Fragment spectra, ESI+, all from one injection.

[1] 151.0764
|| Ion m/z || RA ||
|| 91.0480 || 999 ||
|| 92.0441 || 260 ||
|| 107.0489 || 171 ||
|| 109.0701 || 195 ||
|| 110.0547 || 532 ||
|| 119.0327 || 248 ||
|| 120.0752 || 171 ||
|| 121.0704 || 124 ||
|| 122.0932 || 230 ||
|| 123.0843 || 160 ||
Best ion formula, uncertain: C9H11O2+. Some main peaks are unassigned, so the spectrum may be mixed. RT = 6.9 min

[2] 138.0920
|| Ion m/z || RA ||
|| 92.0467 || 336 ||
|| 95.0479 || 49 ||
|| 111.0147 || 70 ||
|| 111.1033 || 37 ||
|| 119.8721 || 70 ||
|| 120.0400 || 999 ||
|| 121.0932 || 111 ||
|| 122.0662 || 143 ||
Ion formula C8H12NO+; adduct and structure open. Some main peaks are unassigned, so the spectrum may be mixed. RT = 7.0 min

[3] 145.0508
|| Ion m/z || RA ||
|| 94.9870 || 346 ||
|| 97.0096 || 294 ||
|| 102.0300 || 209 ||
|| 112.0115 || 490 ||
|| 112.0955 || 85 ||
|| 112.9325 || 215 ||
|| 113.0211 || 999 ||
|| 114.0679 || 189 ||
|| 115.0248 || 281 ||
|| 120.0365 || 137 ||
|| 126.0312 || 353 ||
Best ion formula, uncertain: C6H9O4+. Some main peaks are unassigned, so the spectrum may be mixed. RT = 6.7 min

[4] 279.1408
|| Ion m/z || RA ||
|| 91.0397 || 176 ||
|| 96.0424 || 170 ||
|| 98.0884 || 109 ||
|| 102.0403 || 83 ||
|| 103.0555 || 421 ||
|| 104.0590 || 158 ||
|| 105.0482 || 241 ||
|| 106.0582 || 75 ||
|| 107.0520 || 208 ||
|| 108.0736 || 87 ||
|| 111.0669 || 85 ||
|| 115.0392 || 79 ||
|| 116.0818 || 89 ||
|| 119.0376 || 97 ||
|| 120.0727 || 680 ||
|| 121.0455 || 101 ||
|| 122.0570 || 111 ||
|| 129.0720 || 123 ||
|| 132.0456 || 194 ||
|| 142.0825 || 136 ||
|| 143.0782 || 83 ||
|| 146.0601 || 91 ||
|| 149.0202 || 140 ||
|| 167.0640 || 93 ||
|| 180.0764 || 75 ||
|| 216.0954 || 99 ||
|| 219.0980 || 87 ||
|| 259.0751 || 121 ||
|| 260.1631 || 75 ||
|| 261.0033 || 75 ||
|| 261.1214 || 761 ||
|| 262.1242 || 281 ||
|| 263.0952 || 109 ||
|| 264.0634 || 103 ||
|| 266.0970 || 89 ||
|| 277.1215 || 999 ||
Low-mass fragments fit 103.0555 C8H7+. RT = 6.9 min

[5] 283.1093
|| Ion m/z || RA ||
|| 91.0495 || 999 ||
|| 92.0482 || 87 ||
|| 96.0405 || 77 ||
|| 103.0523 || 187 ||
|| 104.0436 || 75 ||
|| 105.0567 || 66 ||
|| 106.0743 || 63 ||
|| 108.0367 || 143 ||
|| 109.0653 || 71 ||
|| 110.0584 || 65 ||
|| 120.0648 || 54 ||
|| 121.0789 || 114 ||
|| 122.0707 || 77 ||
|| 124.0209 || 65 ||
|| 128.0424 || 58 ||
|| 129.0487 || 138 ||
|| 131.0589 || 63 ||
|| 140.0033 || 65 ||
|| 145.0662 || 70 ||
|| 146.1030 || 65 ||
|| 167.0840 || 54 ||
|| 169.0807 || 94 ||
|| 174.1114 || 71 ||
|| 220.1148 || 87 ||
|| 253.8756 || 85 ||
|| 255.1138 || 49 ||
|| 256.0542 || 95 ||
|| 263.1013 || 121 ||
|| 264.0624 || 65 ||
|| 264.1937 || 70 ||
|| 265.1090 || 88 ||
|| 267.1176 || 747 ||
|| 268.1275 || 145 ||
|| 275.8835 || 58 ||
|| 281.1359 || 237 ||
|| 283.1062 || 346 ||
Ion C16H15N2O3+, likely [M+H]+ of C16H14N2O3; structure open. Some main peaks are unassigned, so the spectrum may be mixed. RT = 6.9 min

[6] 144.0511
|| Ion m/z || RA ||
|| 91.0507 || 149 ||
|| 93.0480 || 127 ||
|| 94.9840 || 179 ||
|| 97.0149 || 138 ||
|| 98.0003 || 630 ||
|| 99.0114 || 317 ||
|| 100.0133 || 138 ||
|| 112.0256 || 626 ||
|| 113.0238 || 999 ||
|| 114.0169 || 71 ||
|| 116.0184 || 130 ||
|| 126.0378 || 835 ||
Mass differences fit C2H4 to 116.0184. RT = 6.9 min

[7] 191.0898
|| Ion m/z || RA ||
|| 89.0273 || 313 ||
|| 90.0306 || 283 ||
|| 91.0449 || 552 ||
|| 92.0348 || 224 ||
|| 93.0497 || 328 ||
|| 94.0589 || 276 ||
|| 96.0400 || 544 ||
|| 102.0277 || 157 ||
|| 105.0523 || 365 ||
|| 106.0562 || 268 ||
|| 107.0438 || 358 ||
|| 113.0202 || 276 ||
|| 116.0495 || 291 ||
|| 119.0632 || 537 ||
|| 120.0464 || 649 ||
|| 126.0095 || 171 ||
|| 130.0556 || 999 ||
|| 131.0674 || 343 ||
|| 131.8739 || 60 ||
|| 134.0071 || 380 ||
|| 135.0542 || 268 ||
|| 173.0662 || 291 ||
Mass differences fit C2H4O2 to 131.0674. RT = 7.1 min

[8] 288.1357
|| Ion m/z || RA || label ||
|| 94.0588 || 37 ||  ||
|| 103.0469 || 361 ||  ||
|| 104.0475 || 55 ||  ||
|| 106.0773 || 38 ||  ||
|| 115.0617 || 45 ||  ||
|| 120.0423 || 104 ||  ||
|| 121.0457 || 84 ||  ||
|| 122.0887 || 30 ||  ||
|| 123.0349 || 33 ||  ||
|| 124.0437 || 35 ||  ||
|| 128.0631 || 39 ||  ||
|| 130.0626 || 999 ||  ||
|| 131.0650 || 204 ||  ||
|| 138.0651 || 34 ||  ||
|| 152.0651 || 32 ||  ||
|| 154.0582 || 32 ||  ||
|| 236.1020 || 69 || C11H14N3O3+ loss of C4H4 ||
|| 269.1050 || 100 ||  ||
|| 270.1143 || 154 ||  ||
|| 271.1348 || 69 ||  ||
|| 272.1165 || 77 ||  ||
|| 274.0562 || 36 ||  ||
|| 286.1158 || 61 ||  ||
|| 288.1350 || 301 || C15H18N3O3+ (precursor) ||
Best ion formula, uncertain: C15H18N3O3+. (p = 0.56). RT = 6.7 min

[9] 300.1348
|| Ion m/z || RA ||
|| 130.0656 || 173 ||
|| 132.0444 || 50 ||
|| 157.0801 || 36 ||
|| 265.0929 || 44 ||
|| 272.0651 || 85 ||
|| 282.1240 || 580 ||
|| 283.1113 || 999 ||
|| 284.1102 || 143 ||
Ion formula C16H18N3O3+; adduct and structure open. This scan alone may not settle the call. RT = 7.1 min

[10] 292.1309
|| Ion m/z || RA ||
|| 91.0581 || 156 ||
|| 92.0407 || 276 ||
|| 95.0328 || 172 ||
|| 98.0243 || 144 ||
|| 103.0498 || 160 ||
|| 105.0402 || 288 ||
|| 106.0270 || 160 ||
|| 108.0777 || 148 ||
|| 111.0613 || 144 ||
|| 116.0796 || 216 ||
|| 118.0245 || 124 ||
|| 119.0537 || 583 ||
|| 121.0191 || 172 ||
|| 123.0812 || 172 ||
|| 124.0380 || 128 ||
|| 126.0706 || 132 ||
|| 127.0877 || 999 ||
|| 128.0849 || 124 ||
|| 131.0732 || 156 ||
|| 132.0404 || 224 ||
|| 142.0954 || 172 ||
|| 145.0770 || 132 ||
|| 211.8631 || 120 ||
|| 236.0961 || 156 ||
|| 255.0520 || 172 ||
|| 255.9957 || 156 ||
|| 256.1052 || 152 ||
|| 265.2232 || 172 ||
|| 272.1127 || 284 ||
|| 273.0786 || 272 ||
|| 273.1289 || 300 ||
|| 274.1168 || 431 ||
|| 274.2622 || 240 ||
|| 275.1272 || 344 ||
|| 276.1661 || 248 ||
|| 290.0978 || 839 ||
Best ion formula, uncertain: C14H18N3O4+. RT = 7.0 min

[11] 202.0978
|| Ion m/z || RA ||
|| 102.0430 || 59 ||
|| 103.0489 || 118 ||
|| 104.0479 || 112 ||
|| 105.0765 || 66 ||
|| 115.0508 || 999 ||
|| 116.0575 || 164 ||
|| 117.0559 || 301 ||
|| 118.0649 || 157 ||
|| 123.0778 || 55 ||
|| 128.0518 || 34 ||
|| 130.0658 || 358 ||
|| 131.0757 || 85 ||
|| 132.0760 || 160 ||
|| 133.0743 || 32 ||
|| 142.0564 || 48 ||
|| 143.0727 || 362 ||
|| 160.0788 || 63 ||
Best ion formula, uncertain: C11H12N3O+. Some main peaks are unassigned, so the spectrum may be mixed. RT = 6.9 min

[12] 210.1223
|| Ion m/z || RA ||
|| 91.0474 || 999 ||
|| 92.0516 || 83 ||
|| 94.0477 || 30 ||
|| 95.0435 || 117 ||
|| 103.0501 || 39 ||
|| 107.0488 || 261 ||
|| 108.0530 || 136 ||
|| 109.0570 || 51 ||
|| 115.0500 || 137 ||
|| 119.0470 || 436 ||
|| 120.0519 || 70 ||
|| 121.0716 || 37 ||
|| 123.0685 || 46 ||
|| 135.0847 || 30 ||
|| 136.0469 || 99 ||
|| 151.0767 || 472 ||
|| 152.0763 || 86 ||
Low-mass fragments fit 115.0500 C4H7N2O2+. RT = 6.8 min

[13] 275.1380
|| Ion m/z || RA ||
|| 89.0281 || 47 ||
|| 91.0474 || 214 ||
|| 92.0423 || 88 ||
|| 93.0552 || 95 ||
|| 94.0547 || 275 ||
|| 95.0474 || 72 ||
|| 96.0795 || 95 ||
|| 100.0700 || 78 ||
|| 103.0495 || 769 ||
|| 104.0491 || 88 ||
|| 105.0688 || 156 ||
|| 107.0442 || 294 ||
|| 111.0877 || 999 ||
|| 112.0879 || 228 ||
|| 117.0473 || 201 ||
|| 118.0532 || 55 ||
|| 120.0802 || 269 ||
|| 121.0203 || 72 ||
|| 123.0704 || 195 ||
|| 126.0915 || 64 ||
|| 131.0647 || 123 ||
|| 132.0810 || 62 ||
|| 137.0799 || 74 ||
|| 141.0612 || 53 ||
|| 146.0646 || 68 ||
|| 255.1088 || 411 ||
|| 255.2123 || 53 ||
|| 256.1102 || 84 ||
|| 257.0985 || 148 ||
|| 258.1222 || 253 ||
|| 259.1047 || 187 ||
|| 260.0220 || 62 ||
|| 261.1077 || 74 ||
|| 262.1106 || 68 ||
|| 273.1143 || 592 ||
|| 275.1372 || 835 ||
Low-mass fragments fit 132.0810 C9H10N+, 103.0495 C3H7N2O2+, 93.0552 C3H9O3+. RT = 6.7 min

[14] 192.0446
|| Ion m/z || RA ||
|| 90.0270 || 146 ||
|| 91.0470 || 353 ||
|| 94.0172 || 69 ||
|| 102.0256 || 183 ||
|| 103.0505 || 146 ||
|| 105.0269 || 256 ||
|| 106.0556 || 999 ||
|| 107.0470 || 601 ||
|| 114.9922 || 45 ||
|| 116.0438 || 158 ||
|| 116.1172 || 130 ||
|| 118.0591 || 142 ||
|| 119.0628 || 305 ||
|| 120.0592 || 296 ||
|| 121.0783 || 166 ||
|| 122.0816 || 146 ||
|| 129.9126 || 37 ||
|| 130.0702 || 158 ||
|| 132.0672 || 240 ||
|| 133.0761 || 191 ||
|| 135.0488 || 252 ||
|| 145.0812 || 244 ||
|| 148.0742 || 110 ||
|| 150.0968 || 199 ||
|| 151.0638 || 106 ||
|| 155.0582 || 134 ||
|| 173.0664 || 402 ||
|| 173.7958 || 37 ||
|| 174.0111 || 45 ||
No confident match or formula. RT = 7.0 min

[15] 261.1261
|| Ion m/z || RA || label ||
|| 86.0548 || 38 ||  ||
|| 91.0479 || 94 ||  ||
|| 103.0511 || 694 || C3H7N2O2+ loss of C11H10O ||
|| 104.0510 || 83 ||  ||
|| 105.0653 || 51 || C3H9N2O2+ loss of C11H8O ||
|| 107.0470 || 208 ||  ||
|| 114.0478 || 39 ||  ||
|| 118.0626 || 37 ||  ||
|| 119.0623 || 40 ||  ||
|| 120.0780 || 999 ||  ||
|| 121.0817 || 118 ||  ||
|| 136.0719 || 35 ||  ||
|| 261.1226 || 294 || C14H17N2O3+ (precursor) ||
Best ion formula, uncertain: C14H17N2O3+. This scan alone may not settle the call. (p = 0.77). RT = 6.7 min

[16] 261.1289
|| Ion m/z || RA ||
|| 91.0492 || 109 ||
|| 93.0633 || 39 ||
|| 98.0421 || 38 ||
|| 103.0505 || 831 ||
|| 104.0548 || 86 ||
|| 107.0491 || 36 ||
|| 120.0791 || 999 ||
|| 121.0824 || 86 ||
Ranked ion formulas (unconfirmed): C11H21N2O3S+ 0.14. RT = 6.8 min

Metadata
Organism or sample type: Bacillus velezensis
Acquired on: micrOTOF-Q II
Preparation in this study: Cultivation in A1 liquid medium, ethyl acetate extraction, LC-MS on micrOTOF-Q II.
Sample: extract: ethyl acetate; material: culture extract; medium: A1 liquid medium
Dataset: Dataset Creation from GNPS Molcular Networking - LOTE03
Keywords: Marine, Bacteria
MassIVE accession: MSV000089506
